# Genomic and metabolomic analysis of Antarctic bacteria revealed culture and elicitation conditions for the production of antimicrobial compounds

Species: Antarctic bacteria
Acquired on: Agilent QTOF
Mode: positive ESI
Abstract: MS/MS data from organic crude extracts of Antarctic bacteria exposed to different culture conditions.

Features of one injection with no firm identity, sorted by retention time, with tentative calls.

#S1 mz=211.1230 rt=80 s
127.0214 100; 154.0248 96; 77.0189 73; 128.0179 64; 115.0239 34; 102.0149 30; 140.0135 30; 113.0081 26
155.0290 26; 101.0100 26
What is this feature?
Composition C14H15N2+; not identified further. A better scan would help confirm this. Some main peaks are unassigned, so the spectrum may be mixed.

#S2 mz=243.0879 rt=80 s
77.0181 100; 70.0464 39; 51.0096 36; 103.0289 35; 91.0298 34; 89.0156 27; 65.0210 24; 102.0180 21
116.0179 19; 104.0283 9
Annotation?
Composition C12H11N4O2+; not identified further. A better scan would help confirm this. Some main peaks are unassigned, so the spectrum may be mixed.

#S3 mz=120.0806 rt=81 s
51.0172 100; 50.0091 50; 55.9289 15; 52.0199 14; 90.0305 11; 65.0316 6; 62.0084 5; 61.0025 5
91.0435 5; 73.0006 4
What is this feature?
Ion formula probably C8H10N+. Some main peaks are unassigned, so the spectrum may be mixed.

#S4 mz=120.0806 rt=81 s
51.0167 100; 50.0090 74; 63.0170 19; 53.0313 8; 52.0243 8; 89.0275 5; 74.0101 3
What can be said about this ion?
Ion formula probably C8H10N+. Some main peaks are unassigned, so the spectrum may be mixed.

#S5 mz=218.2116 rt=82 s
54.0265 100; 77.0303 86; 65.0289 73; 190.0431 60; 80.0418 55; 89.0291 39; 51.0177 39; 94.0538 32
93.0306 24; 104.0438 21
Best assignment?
Ion formula probably C12H28NO2+. A better scan would help confirm this. Some main peaks are unassigned, so the spectrum may be mixed.

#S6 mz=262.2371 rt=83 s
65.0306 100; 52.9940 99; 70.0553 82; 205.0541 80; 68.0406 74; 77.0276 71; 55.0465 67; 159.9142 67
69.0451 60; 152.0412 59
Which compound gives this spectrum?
Ion formula probably C14H32NO3+. A better scan would help confirm this. Some main peaks are unassigned, so the spectrum may be mixed.

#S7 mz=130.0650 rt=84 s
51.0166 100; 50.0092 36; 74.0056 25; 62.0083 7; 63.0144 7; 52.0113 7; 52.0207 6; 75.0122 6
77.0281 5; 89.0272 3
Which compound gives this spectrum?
Ion formula probably C9H8N+. Some main peaks are unassigned, so the spectrum may be mixed.

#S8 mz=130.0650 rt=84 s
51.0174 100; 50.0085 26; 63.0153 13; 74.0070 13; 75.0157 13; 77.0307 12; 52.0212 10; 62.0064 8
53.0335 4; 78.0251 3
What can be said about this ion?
Ion formula probably C9H8N+. Some main peaks are unassigned, so the spectrum may be mixed.

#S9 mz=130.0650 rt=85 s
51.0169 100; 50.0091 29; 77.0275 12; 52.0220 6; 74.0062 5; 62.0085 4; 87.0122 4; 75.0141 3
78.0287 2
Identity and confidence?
Ion formula probably C9H8N+. Some main peaks are unassigned, so the spectrum may be mixed.

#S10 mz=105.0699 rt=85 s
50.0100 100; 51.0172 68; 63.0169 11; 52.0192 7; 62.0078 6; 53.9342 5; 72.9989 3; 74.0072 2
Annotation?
Composition C8H9+; not identified further. Some main peaks are unassigned, so the spectrum may be mixed.

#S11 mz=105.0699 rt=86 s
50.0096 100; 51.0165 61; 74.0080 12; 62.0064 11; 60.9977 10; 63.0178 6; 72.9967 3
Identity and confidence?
Composition C8H9+; not identified further. Some main peaks are unassigned, so the spectrum may be mixed.

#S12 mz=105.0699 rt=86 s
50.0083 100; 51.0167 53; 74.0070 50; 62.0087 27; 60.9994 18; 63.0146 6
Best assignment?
Composition C8H9+; not identified further. Some main peaks are unassigned, so the spectrum may be mixed.

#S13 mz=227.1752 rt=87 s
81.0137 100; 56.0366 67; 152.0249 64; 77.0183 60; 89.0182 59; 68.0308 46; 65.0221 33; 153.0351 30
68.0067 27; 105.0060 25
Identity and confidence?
Ion formula probably C12H23N2O2+. A better scan would help confirm this. Some main peaks are unassigned, so the spectrum may be mixed.

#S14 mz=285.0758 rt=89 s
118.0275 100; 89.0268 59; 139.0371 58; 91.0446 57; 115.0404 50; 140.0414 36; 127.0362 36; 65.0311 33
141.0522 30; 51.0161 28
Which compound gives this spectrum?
Composition C16H13O5+; not identified further. A better scan would help confirm this. Some main peaks are unassigned, so the spectrum may be mixed.

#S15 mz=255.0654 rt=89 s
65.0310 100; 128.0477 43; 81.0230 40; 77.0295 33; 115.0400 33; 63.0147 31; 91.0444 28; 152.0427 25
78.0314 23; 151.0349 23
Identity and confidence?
Ion formula probably C15H11O4+. A better scan would help confirm this. Some main peaks are unassigned, so the spectrum may be mixed.

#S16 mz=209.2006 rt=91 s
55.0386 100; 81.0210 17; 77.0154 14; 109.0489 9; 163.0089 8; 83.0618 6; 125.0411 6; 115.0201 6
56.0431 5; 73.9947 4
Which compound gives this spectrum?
Ion formula probably C13H25N2+. A better scan would help confirm this. Some main peaks are unassigned, so the spectrum may be mixed.

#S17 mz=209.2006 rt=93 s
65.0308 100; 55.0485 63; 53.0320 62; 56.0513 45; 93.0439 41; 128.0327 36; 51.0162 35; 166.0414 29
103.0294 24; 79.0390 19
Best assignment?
Ion formula probably C13H25N2+. A better scan would help confirm this. Some main peaks are unassigned, so the spectrum may be mixed.

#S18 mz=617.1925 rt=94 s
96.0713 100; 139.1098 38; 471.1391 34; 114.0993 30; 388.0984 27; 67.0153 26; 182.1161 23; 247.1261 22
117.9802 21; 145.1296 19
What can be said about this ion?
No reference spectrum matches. No confident formula. Precursor loses C6H10O4 to 471.1391.

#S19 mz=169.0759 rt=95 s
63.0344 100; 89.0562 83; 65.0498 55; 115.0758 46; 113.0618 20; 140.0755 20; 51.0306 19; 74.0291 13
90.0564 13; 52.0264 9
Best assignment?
Composition C11H9N2+; not identified further. A better scan would help confirm this. Some main peaks are unassigned, so the spectrum may be mixed.

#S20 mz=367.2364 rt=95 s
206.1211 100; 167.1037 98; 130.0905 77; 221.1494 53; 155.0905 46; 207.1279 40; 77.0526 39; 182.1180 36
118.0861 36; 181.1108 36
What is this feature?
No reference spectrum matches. No confident formula. Low-mass fragments fit 118.0861 C5H12NO2+.

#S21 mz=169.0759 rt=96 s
63.0224 100 "C5H3+ loss of C6H6N2"; 89.0376 85 "C7H5+ loss of C4H4N2"; 51.0222 60 "C4H3+ loss of C7H6N2"; 62.0161 49; 65.0389 46 "C5H5+ loss of C6H4N2"; 113.0377 41 "C9H5+ loss of C2H4N2"; 88.0284 36; 114.0412 33
115.0539 30 "C9H7+ loss of C2H2N2"; 77.0372 22 "C6H5+ loss of C5H4N2"
Best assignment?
[M+H]+ of C11H8N2; best candidate, uncertain: Norharman, c1ccc2c(c1)[nH]c1cnccc12. (p = 0.52).
Possible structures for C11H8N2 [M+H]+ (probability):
  Norharman, c1ccc2c(c1)[nH]c1cnccc12: 0.52
  C1=Cc2c[nH]c3cccc(c23)C=N1: 0.04
  other: 0.44

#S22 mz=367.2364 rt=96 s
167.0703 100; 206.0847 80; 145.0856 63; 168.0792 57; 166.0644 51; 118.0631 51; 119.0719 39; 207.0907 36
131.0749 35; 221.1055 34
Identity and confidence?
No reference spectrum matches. No confident formula.

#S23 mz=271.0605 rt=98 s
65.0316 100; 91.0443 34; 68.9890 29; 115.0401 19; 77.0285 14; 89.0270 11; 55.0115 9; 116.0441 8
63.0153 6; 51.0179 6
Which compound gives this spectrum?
Composition C15H11O5+; not identified further. A better scan would help confirm this. Some main peaks are unassigned, so the spectrum may be mixed.

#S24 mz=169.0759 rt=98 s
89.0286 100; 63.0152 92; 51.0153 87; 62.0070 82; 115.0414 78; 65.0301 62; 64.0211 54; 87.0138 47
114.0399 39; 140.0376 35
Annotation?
Composition C11H9N2+; not identified further. A better scan would help confirm this. Some main peaks are unassigned, so the spectrum may be mixed.

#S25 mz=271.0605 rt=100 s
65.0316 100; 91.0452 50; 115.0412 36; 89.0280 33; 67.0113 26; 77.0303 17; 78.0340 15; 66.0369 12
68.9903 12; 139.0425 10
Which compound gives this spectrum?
Ion formula probably C15H11O5+. A better scan would help confirm this. Some main peaks are unassigned, so the spectrum may be mixed.

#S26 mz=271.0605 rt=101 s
65.0387 100 "C5H5+"; 68.9965 47 "C3HO2+"; 77.0374 42 "C6H5+ loss of C9H6O5"; 115.0541 39 "C9H7+ loss of C6H4O5"; 91.0533 27 "C7H7+ loss of C8H4O5"; 116.0596 25; 91.0193 22; 55.0170 21 "C3H3O+"
56.9793 20; 96.0000 19
Annotation?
Ion formula probably C15H11O5+. (p = 0.84)

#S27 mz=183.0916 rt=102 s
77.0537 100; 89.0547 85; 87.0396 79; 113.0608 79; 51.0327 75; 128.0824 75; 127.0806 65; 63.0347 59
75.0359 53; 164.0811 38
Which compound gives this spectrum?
Composition C12H11N2+; not identified further. A better scan would help confirm this. Some main peaks are unassigned, so the spectrum may be mixed.

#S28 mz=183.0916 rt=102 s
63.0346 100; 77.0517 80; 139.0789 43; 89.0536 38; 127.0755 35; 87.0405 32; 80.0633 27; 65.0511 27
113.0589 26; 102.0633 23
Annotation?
Composition C12H11N2+; not identified further. A better scan would help confirm this. Some main peaks are unassigned, so the spectrum may be mixed.

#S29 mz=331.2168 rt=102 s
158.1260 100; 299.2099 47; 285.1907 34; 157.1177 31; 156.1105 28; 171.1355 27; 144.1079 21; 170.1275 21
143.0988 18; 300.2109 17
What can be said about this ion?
Ion formula probably C23H27N2+. A better scan would help confirm this. Some main peaks are unassigned, so the spectrum may be mixed.

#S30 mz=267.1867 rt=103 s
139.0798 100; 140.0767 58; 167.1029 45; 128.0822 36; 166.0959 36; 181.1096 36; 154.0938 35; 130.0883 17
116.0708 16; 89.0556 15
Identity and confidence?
Ion formula probably C18H23N2+. A better scan would help confirm this. Some main peaks are unassigned, so the spectrum may be mixed.
